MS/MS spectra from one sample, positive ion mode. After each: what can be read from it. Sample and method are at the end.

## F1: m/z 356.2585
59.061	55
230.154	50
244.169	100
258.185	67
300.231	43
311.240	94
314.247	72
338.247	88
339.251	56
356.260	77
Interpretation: Neutral losses: H2O to 338.247, C2H2O to 314.247. Main product ions: 338.247 C23H32NO+, 314.247 C21H32NO+, 244.169 C16H22NO+. Likely formula C23H33NO2 ([M+H]+, ion C23H34NO2+). Estimated probability 0.75. It comes off at 4.8 min.

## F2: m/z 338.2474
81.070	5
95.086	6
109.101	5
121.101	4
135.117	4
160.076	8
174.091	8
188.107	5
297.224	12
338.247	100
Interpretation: Peaks explained: 174.091 C11H12NO+, 160.076 C10H10NO+, 109.101 C8H13+, 95.086 C7H11+. Best ion formula, uncertain: C23H32NO+. Estimated probability 0.70. It comes off at 4.9 min.

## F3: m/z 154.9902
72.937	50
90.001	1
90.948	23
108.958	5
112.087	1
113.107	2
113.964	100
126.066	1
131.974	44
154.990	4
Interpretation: Likely inorganic or metal-containing ion. Estimated probability 0.80. It comes off at 4.9 min.

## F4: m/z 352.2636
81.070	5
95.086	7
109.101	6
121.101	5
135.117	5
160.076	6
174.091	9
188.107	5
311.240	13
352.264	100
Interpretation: Fragment formulas: 174.091 C11H12NO+, 95.086 C7H11+. Best ion formula, uncertain: C24H34NO+. Estimated probability 0.52. It comes off at 4.9 min.

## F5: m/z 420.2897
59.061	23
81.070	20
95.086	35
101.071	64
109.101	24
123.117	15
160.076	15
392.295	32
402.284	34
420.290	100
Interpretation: Neutral losses: CO to 392.295. Fragments with one fitting formula: 123.117 C9H15+, 109.101 C8H13+, 101.071 C4H9N2O+, 95.086 C7H11+, 81.070 C6H9+, 59.061 C2H7N2+. No formula scored well. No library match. It comes off at 5.0 min.

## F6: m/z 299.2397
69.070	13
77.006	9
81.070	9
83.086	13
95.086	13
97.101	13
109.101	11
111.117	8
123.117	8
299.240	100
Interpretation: Fragments with one fitting formula: 123.117 C9H15+, 111.117 C8H15+, 109.101 C8H13+, 97.101 C7H13+, 95.086 C7H11+, 83.086 C6H11+, 81.070 C6H9+, 69.070 C5H9+. Ranked ion formulas (unconfirmed): C18H35OS+ (score 0.16, explains 100%). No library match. It comes off at 5.0 min.

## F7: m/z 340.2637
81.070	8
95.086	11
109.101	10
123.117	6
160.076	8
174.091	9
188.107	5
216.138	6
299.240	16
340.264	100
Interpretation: Fragments with one fitting formula: 123.117 C9H15+, 109.101 C8H13+, 95.086 C7H11+, 81.070 C6H9+. No formula scored well. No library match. It comes off at 5.0 min.

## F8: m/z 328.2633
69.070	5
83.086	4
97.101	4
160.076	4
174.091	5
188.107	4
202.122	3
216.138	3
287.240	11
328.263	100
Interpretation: Best ion formula, uncertain: C22H34NO+. A better scan would help confirm this. Estimated probability 0.78. It comes off at 5.1 min.

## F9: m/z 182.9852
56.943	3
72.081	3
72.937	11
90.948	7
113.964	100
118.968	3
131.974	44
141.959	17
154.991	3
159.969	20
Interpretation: Likely inorganic or metal-containing ion. Estimated probability 0.80. It comes off at 5.1 min.

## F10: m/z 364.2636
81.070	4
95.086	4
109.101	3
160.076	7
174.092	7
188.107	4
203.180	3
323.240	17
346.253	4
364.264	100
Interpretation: Neutral losses: H2O to 346.253. Best ion formula, uncertain: C25H34NO+. This ion alone may not settle the call. Estimated probability 0.74. It comes off at 5.1 min.

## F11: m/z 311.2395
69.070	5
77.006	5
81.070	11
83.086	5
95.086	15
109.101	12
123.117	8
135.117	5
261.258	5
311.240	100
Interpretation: Fragments with one fitting formula: 135.117 C10H15+, 123.117 C9H15+, 109.101 C8H13+, 95.086 C7H11+, 83.086 C6H11+, 81.070 C6H9+, 69.070 C5H9+. Ranked ion formulas (unconfirmed): C19H35OS+ (score 0.17, explains 100%). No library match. It comes off at 5.1 min.

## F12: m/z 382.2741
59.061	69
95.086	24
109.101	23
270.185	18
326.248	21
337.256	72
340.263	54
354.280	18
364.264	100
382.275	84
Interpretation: Neutral losses: H2O to 364.264, CO to 354.280, C2H2O to 340.263. Main product ions: 364.264 C25H34NO+, 340.263 C23H34NO+. Likely formula C25H35NO2 ([M+H]+, ion C25H36NO2+). Estimated probability 0.71. It comes off at 5.2 min.

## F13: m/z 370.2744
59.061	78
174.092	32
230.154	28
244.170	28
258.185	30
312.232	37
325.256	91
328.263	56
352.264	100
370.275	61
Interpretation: Neutral losses: H2O to 352.264, C2H2O to 328.263. Peaks explained: 352.264 C24H34NO+, 328.263 C22H34NO+, 312.232 C21H30NO+. Best ion formula, uncertain: C24H36NO2+. Estimated probability 0.72. It comes off at 5.2 min.

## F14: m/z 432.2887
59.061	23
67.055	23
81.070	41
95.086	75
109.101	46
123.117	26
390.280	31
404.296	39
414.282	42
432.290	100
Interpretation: Neutral losses: C2H2O to 390.280. Best ion formula, uncertain: C27H39NNaO2+. This ion alone may not settle the call. Estimated probability 0.77. It comes off at 5.2 min.

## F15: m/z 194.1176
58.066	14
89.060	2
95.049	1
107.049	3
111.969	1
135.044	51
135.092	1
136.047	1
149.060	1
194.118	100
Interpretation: Neutral losses: C3H9N to 135.044. Likely formula C11H16NO2 ([M]+, ion C11H16NO2+). Estimated probability 0.88. It comes off at 5.2 min.
Possible structures for C11H16NO2 [M]+ (probability): (4-carboxyphenyl)methyl-trimethylazanium, C[N+](C)(C)Cc1ccc(C(=O)O)cc1, p=57% | (3-carboxyphenyl)methyl-trimethylazanium, C[N+](C)(C)Cc1cccc(C(=O)O)c1, p=6% | something else, p=37%

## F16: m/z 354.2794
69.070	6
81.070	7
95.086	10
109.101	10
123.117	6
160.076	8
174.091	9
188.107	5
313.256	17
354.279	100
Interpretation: Fragment formulas: 109.101 C8H13+, 95.086 C7H11+. Best ion formula, uncertain: C24H36NO+. Estimated probability 0.75. It comes off at 5.3 min.

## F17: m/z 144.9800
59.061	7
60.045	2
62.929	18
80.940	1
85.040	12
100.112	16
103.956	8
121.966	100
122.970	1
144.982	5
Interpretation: Likely inorganic or metal-containing ion. A better scan would help confirm this. Estimated probability 0.78. It comes off at 5.3 min.

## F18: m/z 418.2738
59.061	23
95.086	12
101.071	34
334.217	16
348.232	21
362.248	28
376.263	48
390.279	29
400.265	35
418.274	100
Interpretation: Neutral losses: H2O to 400.265, CO to 390.279, C2H2O to 376.263. Fragments with one fitting formula: 101.071 C4H9N2O+, 95.086 C7H11+, 59.061 C2H7N2+. Ranked ion formulas (unconfirmed): C20H40N3O4S+ (score 0.09, explains 96%). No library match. It comes off at 5.3 min.

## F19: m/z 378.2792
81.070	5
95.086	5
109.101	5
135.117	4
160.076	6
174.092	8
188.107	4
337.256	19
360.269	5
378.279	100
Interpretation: Neutral losses: H2O to 360.269. Fragments: 360.269 C26H34N+, 174.092 C11H12NO+, 160.076 C10H10NO+. Best ion formula, uncertain: C26H36NO+. Estimated probability 0.56. It comes off at 5.3 min.

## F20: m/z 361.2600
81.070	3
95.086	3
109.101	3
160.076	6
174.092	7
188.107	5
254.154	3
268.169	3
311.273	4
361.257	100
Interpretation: Fragments with one fitting formula: 109.101 C8H13+, 95.086 C7H11+, 81.070 C6H9+. Ranked ion formulas (unconfirmed): C20H33N4O2+ (score 0.20, explains 85%). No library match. It comes off at 5.4 min.

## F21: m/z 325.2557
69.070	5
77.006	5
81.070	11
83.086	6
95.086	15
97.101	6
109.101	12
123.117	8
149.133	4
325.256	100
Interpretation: Peaks explained: 109.101 C8H13+, 95.086 C7H11+, 81.070 C6H9+. Best ion formula, uncertain: C20H37OS+. Estimated probability 0.53. It comes off at 5.4 min.

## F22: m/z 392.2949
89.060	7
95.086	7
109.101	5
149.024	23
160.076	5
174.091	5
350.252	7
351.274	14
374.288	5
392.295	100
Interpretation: Fragments with one fitting formula: 109.101 C8H13+, 95.086 C7H11+, 89.060 C4H9O2+. Possible markers: 89.060 (polyethylene glycol unit). No formula scored well. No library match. It comes off at 5.4 min.

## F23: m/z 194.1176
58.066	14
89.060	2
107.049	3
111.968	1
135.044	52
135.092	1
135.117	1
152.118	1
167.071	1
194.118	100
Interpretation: Neutral losses: C3H9N to 135.044. Peaks explained: 135.044 C8H7O2+, 58.066 C3H8N+. Likely formula C11H16NO2 ([M]+, ion C11H16NO2+). Estimated probability 0.88. It comes off at 5.4 min.
Possible structures for C11H16NO2 [M]+ (probability): (4-carboxyphenyl)methyl-trimethylazanium, C[N+](C)(C)Cc1ccc(C(=O)O)cc1, p=57% | (3-carboxyphenyl)methyl-trimethylazanium, C[N+](C)(C)Cc1cccc(C(=O)O)c1, p=6% | something else, p=37%

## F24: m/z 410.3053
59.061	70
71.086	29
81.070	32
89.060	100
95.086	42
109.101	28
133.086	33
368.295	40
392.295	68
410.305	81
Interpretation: Neutral losses: H2O to 392.295, C2H2O to 368.295. Fragments with one fitting formula: 133.086 C6H13O3+, 109.101 C8H13+, 95.086 C7H11+, 89.060 C4H9O2+, 81.070 C6H9+, 71.086 C5H11+, 59.061 C2H7N2+. Possible markers: 133.086 (polyethylene glycol unit), 89.060 (polyethylene glycol unit). No formula scored well. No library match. It comes off at 5.4 min.

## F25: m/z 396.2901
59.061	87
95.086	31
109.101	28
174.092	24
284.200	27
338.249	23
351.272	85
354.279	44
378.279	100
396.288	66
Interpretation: Neutral losses: H2O to 378.279, C2H2O to 354.279. Fragment formulas: 378.279 C26H36NO+, 354.279 C24H36NO+, 109.101 C8H13+, 95.086 C7H11+. Best ion formula, uncertain: C26H38NO2+. Estimated probability 0.52. It comes off at 5.5 min.

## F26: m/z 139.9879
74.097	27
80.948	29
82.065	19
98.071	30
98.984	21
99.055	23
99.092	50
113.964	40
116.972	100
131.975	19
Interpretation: Likely inorganic or metal-containing ion. A better scan would help confirm this. Estimated probability 0.78. It comes off at 5.5 min.

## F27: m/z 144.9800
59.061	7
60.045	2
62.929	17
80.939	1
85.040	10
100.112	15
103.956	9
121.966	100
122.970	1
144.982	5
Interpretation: Likely inorganic or metal-containing ion. A better scan would help confirm this. Estimated probability 0.78. It comes off at 5.5 min.

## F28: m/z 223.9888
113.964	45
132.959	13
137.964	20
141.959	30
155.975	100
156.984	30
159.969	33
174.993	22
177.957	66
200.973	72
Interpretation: Likely inorganic or metal-containing ion. Estimated probability 0.80. It comes off at 5.6 min.

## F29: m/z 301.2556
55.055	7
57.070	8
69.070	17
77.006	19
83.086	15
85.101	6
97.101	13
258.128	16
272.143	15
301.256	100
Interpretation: Fragments with one fitting formula: 97.101 C7H13+, 85.101 C6H13+, 83.086 C6H11+, 69.070 C5H9+, 57.070 C4H9+, 55.055 C4H7+. No formula scored well. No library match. It comes off at 5.6 min.

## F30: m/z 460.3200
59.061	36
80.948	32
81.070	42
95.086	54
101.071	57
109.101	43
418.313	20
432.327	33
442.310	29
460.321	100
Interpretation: Neutral losses: H2O to 442.310, CO to 432.327. Fragments with one fitting formula: 109.101 C8H13+, 101.071 C4H9N2O+, 95.086 C7H11+, 81.070 C6H9+, 59.061 C2H7N2+. Ranked ion formulas (unconfirmed): C23H46N3O4S+ (score 0.20, explains 86%). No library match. It comes off at 5.6 min.

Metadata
Source given for the study: environmental samples
Acquired on: Q Exactive
Preparation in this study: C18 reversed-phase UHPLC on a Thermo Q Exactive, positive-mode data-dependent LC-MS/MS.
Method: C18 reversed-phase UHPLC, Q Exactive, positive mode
Title: EMP 500 Metabolomics
